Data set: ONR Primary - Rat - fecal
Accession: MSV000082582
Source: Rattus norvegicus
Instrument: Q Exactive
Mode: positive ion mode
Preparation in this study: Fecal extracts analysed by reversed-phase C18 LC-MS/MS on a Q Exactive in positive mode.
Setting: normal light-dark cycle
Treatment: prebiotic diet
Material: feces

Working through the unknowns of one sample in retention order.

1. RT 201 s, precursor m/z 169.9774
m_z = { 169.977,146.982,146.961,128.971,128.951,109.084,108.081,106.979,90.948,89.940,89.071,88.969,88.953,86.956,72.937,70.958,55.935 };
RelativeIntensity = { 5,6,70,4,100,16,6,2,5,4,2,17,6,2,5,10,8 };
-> Reads as inorganic or metal-containing ion. Estimated probability 0.80.

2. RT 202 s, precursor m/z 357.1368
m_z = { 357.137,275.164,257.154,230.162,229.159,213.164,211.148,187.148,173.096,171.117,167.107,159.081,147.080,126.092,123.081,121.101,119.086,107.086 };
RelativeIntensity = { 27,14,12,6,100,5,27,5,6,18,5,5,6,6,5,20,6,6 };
label = ["C17H25O6S+ (precursor)","C17H23O3+ loss of H2O3S","C17H21O2+ loss of H4O4S","","C16H21O+","C16H21+","C16H19+","C14H19+","C12H13O+","C13H15+","C10H15O2+","C11H11O+","C10H11O+","","C8H11O+","C9H13+","C9H11+","C8H11+"]
-> Ion C17H25O6S+, likely [M+H]+ of C17H24O6S; structure open. Estimated probability 0.71.

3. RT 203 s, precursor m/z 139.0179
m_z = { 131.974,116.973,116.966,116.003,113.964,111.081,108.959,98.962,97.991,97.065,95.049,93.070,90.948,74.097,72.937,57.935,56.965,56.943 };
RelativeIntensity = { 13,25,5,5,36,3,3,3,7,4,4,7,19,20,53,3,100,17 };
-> Reads as inorganic or metal-containing ion. Estimated probability 0.80.

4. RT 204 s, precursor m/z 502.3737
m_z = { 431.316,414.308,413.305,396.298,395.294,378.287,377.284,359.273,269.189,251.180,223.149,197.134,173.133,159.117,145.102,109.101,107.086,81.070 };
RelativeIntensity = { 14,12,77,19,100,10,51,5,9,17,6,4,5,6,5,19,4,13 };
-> Ion C27H52NO7+, likely [M+NH4]+ of C27H48O7; structure open.

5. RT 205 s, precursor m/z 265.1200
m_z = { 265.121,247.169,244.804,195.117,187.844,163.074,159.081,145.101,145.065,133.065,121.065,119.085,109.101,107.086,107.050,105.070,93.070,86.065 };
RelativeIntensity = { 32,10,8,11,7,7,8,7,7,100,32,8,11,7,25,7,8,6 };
label = ["C18H17O2+ (precursor)","","","C15H15+ loss of C3H2O2","","","C11H11O+","C11H13+","C10H9O+","C9H9O+","C8H9O+","C9H11+","","C8H11+","C7H7O+","C8H9+","C7H9+",""]
-> Ion formula probably C18H17O2+. Estimated probability 0.80.

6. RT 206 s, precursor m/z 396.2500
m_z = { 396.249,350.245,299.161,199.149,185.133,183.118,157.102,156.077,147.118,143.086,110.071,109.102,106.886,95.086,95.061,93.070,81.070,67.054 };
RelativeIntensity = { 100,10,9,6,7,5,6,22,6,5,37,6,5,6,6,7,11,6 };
label = ["C20H34N3O5+ (precursor)","C19H32N3O3+ loss of CH2O2","C14H23N2O5+ loss of C6H11N","C15H19+","C14H17+","C14H15+","C12H13+","C6H10N3O2+","C11H15+","C11H11+","C5H8N3+","C8H13+","","C7H11+","C5H7N2+","C7H9+","C6H9+","C5H7+"]
-> Ion C20H34N3O5+, likely [M+H]+ of C20H33N3O5; structure open. A better scan would help confirm this. Estimated probability 0.84.
Chance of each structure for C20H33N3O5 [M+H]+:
  O=C(O)CCCCCCCCCCCCC(=O)NC(Cc1cnc[nH]1)C(=O)O (in silico) 12%
  CCCCCCCCCCOC(=O)CCC(=O)NC(Cc1cnc[nH]1)C(=O)O (in silico) 3%
  not listed 85%

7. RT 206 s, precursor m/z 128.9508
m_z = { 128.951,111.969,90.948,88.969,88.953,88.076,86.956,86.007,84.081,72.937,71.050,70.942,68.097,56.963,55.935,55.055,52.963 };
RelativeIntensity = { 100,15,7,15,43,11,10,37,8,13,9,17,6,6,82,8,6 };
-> Reads as inorganic or metal-containing ion. Estimated probability 0.80.

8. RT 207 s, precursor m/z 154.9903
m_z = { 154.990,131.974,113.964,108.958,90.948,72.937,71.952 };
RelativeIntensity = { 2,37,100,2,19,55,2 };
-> Reads as inorganic or metal-containing ion. Estimated probability 0.80.

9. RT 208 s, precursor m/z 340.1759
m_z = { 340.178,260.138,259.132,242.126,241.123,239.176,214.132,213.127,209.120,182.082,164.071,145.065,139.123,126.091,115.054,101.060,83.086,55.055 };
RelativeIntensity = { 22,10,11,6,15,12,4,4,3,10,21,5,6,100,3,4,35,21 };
label = ["C17H26NO6+ (precursor)","","","","C16H17O2+ loss of CH9NO4","","","","","C9H12NO3+","C9H10NO2+","C10H9O+","","C7H12NO+","","","C6H11+","C4H7+"]
-> Ion formula probably C17H26NO6+. A better scan would help confirm this. Estimated probability 0.83.

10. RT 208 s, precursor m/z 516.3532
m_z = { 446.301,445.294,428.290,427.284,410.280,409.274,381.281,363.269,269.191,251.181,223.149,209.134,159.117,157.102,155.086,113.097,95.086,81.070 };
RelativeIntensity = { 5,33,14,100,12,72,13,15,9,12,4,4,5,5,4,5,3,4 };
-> Ion C27H50NO8+, likely [M+NH4]+ of C27H46O8; structure open.

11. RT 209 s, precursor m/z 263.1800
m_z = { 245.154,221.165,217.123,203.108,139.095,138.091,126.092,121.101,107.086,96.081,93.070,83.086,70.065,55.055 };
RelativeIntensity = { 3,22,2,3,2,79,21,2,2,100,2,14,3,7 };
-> By mass alone: 83.086 C6H11+, 55.055 C4H7+. No formula scored well. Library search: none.

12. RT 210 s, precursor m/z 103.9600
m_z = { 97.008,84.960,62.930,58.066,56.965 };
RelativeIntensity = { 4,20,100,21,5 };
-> Reads as inorganic or metal-containing ion. Estimated probability 0.80.

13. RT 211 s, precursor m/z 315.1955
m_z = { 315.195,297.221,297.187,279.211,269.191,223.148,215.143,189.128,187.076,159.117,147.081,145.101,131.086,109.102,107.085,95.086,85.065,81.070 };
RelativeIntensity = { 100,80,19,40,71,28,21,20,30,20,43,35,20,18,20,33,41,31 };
label = ["C20H27O3+ (precursor)","","","","C19H25O+ loss of CH2O2","C17H19+ loss of C3H8O3","C15H19O+","C13H17O+","C12H11O2+","C12H15+","C10H11O+","C11H13+","C10H11+","C8H13+","C8H11+","C7H11+","C5H9O+","C6H9+"]
-> The ion is C20H27O3+. Estimated probability 1.00.
Chance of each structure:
  CC(C)c1ccc2c(c1)C(=O)CC1C(C)(C(=O)O)CCCC21C as [M+H]+ 12%
  CC(C)(O)c1ccc2c(c1)C(O)CC1C(C)(C(=O)O)CCCC21C as [M+H-H2O]+ 9%
  12-Oxograndiflorenic acid, C=C1CC23CCC4C(C)(C(=O)O)CCCC4(C)C2=CC(=O)C1C3 as [M+H]+ 5%
  CC(C)c1ccc2c(c1)C(OO)CC1C(C)(C(=O)O)CCCC21C as [M+H-H2O]+ 4%
  not listed 70%

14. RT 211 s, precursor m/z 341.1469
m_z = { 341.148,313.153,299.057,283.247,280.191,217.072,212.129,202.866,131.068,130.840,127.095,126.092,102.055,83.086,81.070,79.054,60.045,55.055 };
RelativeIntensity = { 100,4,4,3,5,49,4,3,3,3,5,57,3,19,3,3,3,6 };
label = ["C17H22N2NaO4+ (precursor)","C16H22N2NaO3+ loss of CO","","","","C10H12NNaO3+•","C11H18NO3+","","","","","C7H12NO+","C4H8NO2+","C6H11+","C6H9+","C6H7+","C2H6NO+","C4H7+"]
-> Ion formula probably C17H22N2NaO4+. A better scan would help confirm this. Estimated probability 0.76.

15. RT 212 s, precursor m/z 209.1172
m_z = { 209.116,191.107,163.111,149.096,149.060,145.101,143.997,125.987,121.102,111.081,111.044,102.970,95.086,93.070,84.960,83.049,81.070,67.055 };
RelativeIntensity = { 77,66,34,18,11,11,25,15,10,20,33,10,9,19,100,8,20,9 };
label = ["C12H17O3+ (precursor)","C12H15O2+ loss of H2O","C11H15O+ loss of CH2O2","C10H13O+ loss of C2H4O2","C9H9O2+ loss of C3H8O","C11H13+ loss of CH2O2 + H2O","","","C9H13+ loss of C3H4O3","C7H11O+ loss of C5H6O2","C6H7O2+ loss of C6H10O","","C7H11+","C7H9+","","C5H7O+","C6H9+","C5H7+"]
-> The ion is C12H17O3+. Estimated probability 0.99.

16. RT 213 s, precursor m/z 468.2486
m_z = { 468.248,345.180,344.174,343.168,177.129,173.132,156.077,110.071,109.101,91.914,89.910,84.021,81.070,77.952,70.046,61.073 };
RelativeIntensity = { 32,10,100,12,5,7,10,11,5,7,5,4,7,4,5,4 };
label = ["C26H34N3O5+ (precursor)","C19H25N2O4+","C19H24N2O4+•","C24H23O2+","","C13H17+","C6H10N3O2+","C5H8N3+","C8H13+","","","","C6H9+","","",""]
-> Ion formula probably C26H34N3O5+. May be an in-source fragment. Estimated probability 0.68.

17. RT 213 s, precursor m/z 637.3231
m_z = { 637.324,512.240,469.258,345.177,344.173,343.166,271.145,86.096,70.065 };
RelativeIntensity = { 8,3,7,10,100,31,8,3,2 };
label = ["C34H45N4O8+ (precursor)","","","","C19H24N2O4+•","C19H23N2O4+","C16H19N2O2+","",""]
-> Ion C34H45N4O8+, likely [2M+H]+ of C17H22N2O4; structure open. Another ion of the same compound would help confirm this. Estimated probability 0.78.

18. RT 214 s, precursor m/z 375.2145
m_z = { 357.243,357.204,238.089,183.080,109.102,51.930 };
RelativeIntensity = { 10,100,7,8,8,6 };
label = ["","C20H30NaO4+ loss of H2O","","C13H11O+","C8H13+",""]
-> Ion C20H32NaO5+, likely [M+Na]+ of C20H32O5; structure open. Estimated probability 0.74.
Chance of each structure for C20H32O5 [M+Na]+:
  PGI2, CCCCCC(O)C=CC1C(O)CC2OC(=CCCCC(=O)O)CC21 30%
  Prostaglandin E2, CCCCCC(O)C=CC1C(O)CC(=O)C1CC=CCCCC(=O)O 8%
  PGD2 (LMFA03010004), CCCCCC(O)C=CC1C(=O)CC(O)C1CC=CCCCC(=O)O 5%
  not listed 57%

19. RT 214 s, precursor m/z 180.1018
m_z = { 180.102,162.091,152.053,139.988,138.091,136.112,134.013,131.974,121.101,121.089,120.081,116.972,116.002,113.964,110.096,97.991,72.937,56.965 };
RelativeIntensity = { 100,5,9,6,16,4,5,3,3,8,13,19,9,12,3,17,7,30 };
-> The ion is C10H14NO2+. A better scan would help confirm this.

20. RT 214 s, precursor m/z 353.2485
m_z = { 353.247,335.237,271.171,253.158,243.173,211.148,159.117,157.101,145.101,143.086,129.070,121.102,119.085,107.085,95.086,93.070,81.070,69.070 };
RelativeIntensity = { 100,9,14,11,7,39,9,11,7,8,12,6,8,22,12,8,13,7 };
label = ["C24H33O2+ (precursor)","C24H31O+ loss of H2O","C18H23O2+ loss of C6H10","C18H21O+","","C16H19+","C12H15+","C12H13+","C11H13+","C11H11+","C10H9+","C9H13+","C9H11+","C8H11+","C7H11+","C7H9+","C6H9+","C5H9+"]
-> Ion formula probably C24H33O2+. Estimated probability 0.83.

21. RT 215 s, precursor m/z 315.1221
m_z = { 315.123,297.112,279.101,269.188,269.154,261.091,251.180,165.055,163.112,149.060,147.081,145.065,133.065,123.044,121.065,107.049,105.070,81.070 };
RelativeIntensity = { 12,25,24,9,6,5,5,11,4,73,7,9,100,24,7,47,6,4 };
label = ["C18H19O5+ (precursor)","C18H17O4+ loss of H2O","C18H15O3+ loss of 2 H2O","","","C18H13O2+ loss of 3 H2O","","C9H9O3+","C11H15O+","C9H9O2+","C10H11O+","C10H9O+","C9H9O+","C7H7O2+","C8H9O+","C7H7O+","C8H9+","C6H9+"]
-> [M+H]+ of C18H18O5; a weak lead is 6-Hydroxyenterolactone, O=C1OCC(Cc2cccc(O)c2)C1Cc1cc(O)ccc1O or something close to it. Likely class: Furanoid lignans. Estimated probability 0.52.
Chance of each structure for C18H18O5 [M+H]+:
  5-Hydroxyenterolactone, O=C1OCC(Cc2cccc(O)c2)C1Cc1cc(O)cc(O)c1 26%
  4'-Hydroxyenterolactone, O=C1OCC(Cc2ccc(O)c(O)c2)C1Cc1cccc(O)c1 10%
  4-Hydroxyenterolactone, O=C1OCC(Cc2cccc(O)c2)C1Cc1ccc(O)c(O)c1 8%
  6'-Hydroxyenterolactone, O=C1OCC(Cc2cc(O)ccc2O)C1Cc1cccc(O)c1 4%
  6-Hydroxyenterolactone, O=C1OCC(Cc2cccc(O)c2)C1Cc1cc(O)ccc1O 4%
  not listed 48%

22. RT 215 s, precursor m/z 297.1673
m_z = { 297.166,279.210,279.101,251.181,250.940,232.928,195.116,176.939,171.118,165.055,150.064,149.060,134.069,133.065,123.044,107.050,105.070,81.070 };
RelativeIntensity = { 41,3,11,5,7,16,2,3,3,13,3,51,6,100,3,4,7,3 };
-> Reads as inorganic or metal-containing ion. A better scan would help confirm this. Estimated probability 0.78.

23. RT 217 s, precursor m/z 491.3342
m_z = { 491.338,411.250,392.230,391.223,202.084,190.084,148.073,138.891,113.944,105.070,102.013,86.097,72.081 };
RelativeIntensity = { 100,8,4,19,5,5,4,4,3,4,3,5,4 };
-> By mass alone: 105.070 C8H9+, 86.097 C5H12N+, 72.081 C4H10N+. No formula scored well. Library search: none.

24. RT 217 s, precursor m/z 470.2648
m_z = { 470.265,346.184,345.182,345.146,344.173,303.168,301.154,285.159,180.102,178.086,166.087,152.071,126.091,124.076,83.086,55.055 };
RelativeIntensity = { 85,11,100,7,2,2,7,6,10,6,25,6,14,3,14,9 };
label = ["C26H36N3O5+ (precursor)","","C19H25N2O4+","C18H21N2O5+","","","C17H21N2O3+","","C10H14NO2+","C10H12NO2+","C9H12NO2+","C8H10NO2+","C7H12NO+","","C6H11+","C4H7+"]
-> Ion formula probably C26H36N3O5+. May be an in-source fragment. Estimated probability 0.90.

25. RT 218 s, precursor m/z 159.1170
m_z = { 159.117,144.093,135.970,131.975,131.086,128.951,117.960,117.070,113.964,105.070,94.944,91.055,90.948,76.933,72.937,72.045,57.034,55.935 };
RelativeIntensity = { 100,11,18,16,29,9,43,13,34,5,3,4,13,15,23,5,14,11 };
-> The ion is C12H15+. A better scan would help confirm this.
